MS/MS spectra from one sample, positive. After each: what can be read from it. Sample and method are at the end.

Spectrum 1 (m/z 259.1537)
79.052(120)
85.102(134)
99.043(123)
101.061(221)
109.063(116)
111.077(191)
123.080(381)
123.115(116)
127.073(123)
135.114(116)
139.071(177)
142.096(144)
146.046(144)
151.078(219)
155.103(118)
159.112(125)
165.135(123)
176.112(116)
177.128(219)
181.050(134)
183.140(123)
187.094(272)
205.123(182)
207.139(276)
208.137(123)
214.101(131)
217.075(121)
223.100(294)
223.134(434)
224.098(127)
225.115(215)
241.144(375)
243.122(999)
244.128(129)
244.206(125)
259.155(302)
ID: Ion formula probably C13H23O5+. Elutes at 2.5 min.

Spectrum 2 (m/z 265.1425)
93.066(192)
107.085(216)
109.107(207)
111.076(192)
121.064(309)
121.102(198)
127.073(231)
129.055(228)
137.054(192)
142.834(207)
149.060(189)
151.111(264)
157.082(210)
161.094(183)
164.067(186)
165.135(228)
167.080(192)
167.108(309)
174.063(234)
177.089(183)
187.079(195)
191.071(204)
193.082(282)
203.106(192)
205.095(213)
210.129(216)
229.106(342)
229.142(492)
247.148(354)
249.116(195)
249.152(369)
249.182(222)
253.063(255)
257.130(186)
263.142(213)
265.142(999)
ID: The ion is C15H21O4+. A better scan would help confirm this. Much of the strong signal is not assigned to this ion. Elutes at 2.5 min.

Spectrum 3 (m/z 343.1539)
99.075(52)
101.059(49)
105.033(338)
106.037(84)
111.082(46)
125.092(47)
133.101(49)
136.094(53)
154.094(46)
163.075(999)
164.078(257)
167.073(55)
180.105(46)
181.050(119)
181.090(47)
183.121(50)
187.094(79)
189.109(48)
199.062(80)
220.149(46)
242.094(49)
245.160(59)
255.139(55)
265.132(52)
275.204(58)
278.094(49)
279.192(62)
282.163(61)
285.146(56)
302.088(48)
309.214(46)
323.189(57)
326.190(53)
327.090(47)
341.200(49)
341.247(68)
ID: Tentatively Di(propylene glycol) dibenzoate, CC(COCC(C)OC(=O)c1ccccc1)OC(=O)c1ccccc1 or a related isomer (C20H22O5, [M+H]+). (p = 0.65). Elutes at 2.5 min.
Ranked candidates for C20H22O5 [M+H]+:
Di(propylene glycol) dibenzoate, CC(COCC(C)OC(=O)c1ccccc1)OC(=O)c1ccccc1 0.43
2-(2-benzoyloxypropoxy)propyl benzoate, CC(COC(=O)c1ccccc1)OCC(C)OC(=O)c1ccccc1 0.08
3-(3-benzoyloxypropoxy)propyl benzoate, O=C(OCCCOCCCOC(=O)c1ccccc1)c1ccccc1 0.06
none of these 0.43
Peaks:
m/z 101.059 C5H9O2+
m/z 105.033 C7H5O+
m/z 133.101 C10H13+
m/z 163.075 C10H11O2+
m/z 181.050 C9H9O4+
m/z 285.146 C18H21O3+ (loss of C2H2O2)

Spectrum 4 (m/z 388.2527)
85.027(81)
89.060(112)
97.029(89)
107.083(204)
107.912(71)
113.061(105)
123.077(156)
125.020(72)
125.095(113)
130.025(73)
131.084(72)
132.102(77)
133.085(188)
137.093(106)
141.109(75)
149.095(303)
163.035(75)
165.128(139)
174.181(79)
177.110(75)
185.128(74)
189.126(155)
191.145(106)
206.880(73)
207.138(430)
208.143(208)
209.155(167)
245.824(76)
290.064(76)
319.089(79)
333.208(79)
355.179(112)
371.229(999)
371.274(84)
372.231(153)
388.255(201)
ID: Ion formula probably C16H38NO9+. A better scan would help confirm this. Elutes at 2.5 min.

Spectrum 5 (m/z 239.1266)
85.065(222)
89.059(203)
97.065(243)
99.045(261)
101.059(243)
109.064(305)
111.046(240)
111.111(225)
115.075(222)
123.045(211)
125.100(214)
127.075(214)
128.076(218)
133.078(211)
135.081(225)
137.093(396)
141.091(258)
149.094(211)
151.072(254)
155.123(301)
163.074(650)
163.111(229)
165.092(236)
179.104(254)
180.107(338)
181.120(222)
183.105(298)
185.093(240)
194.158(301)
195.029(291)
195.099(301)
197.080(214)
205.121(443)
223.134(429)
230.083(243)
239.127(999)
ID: Ion formula probably C13H19O4+. A better scan would help confirm this. Elutes at 2.5 min.

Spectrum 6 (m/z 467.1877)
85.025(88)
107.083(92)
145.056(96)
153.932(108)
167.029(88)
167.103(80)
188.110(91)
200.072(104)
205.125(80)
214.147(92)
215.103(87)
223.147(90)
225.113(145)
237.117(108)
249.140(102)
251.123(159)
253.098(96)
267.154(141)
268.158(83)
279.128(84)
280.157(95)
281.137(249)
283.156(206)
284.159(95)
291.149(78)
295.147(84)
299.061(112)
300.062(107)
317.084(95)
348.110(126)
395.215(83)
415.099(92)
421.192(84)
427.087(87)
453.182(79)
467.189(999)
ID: Ion formula probably C21H32NaO10+. A better scan would help confirm this. Elutes at 2.6 min.

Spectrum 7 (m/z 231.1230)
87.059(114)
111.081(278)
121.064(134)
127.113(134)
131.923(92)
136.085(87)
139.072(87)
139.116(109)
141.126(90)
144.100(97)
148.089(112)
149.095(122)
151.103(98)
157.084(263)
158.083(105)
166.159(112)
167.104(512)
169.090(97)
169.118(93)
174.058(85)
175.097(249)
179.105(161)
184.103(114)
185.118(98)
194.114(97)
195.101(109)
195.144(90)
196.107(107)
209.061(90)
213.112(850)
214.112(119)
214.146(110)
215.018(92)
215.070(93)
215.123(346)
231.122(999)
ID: The ion is C11H19O5+. Elutes at 2.6 min.

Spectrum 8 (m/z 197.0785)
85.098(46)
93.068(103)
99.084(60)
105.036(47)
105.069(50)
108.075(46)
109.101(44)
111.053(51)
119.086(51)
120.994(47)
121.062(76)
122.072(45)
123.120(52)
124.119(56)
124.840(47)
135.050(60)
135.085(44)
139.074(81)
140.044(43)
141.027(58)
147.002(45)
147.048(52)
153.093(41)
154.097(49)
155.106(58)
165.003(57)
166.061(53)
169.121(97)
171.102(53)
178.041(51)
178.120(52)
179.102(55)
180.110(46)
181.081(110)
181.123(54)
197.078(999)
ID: The ion is C8H14NaO4+. This ion alone may not settle the call. Elutes at 2.7 min.

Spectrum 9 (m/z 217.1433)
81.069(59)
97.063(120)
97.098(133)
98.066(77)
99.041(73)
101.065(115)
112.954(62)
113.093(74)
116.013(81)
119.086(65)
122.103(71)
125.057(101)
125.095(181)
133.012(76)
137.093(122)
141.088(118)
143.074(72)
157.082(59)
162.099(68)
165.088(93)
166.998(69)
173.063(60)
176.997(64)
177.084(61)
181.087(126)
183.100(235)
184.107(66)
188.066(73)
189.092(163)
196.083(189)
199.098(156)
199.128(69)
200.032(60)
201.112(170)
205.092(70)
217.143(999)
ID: Ion formula probably C11H21O4+. Elutes at 2.7 min.

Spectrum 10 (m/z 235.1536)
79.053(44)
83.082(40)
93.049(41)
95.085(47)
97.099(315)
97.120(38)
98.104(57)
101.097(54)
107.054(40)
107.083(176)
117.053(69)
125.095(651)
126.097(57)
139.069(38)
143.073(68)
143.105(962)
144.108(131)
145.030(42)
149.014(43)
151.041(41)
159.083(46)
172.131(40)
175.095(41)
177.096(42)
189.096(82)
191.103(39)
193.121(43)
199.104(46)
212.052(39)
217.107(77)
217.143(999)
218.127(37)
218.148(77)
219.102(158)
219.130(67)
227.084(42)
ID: Ion formula probably C11H23O5+. A better scan would help confirm this. (p = 0.80). Elutes at 2.7 min.
Peaks:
m/z 95.085 C7H11+
m/z 117.053 C5H9O3+
m/z 125.095 C8H13O+
m/z 143.105 C8H15O2+ (loss of C3H8O3)
m/z 175.095 C8H15O4+ (loss of C3H8O)
m/z 217.143 C11H21O4+ (loss of H2O)

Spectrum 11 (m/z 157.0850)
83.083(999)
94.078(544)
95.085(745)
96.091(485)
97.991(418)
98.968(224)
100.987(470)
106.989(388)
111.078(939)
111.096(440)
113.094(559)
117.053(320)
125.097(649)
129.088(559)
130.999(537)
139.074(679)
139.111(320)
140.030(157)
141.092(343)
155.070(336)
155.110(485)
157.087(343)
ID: The ion is C8H13O3+. A better scan would help confirm this. Elutes at 2.7 min.

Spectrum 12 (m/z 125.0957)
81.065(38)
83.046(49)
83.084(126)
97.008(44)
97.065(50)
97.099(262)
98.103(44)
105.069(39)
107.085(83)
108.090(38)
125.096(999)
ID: The ion is C8H13O+. A better scan would help confirm this. Elutes at 2.7 min.

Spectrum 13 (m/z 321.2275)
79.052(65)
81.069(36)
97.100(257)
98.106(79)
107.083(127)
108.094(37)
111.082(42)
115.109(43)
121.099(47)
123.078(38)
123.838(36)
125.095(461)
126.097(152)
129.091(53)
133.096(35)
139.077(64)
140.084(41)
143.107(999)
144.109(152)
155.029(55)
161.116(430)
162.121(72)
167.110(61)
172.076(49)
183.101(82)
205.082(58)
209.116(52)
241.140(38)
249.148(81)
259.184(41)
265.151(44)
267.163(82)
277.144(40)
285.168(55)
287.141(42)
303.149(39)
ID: Ion formula probably C16H33O6+. A better scan would help confirm this. (p = 0.80). Elutes at 2.7 min.
Peaks:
m/z 125.095 C8H13O+
m/z 129.091 C7H13O2+
m/z 143.107 C8H15O2+
m/z 161.116 C8H17O3+

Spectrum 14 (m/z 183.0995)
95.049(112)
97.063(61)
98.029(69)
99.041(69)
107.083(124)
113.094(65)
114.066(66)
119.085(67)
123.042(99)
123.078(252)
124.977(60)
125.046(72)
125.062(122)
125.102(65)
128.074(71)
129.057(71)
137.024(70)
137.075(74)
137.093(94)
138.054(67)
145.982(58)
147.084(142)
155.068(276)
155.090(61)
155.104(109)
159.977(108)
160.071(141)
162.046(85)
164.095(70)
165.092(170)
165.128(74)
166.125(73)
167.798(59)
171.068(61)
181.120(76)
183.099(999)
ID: Ion formula probably C8H16NaO3+. Elutes at 2.7 min.

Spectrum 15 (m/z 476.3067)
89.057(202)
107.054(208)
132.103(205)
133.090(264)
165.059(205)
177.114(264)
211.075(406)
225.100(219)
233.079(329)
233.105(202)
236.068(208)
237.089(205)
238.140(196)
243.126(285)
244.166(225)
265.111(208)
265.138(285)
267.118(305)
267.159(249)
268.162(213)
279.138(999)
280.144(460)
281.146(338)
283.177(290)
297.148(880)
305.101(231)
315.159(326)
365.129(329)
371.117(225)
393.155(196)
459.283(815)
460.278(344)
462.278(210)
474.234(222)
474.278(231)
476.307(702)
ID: Ion formula probably C20H46NO11+. A better scan would help confirm this. Elutes at 2.8 min.

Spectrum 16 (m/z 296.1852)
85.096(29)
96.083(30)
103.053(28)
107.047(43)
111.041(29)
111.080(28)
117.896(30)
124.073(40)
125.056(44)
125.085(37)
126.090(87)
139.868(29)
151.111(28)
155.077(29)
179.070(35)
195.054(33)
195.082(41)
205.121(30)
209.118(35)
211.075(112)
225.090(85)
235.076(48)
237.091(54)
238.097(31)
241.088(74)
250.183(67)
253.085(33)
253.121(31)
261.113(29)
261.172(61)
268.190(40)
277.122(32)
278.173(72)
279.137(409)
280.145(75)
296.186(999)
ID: Ion formula probably C16H26NO4+. A better scan would help confirm this. Elutes at 2.8 min.

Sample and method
Organism: Homo sapiens
Acquired on: maXis
Preparation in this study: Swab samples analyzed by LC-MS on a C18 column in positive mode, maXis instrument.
Material: skin swab, nose
Method: C18 column, positive mode, maXis
Dataset: Surferbiome London
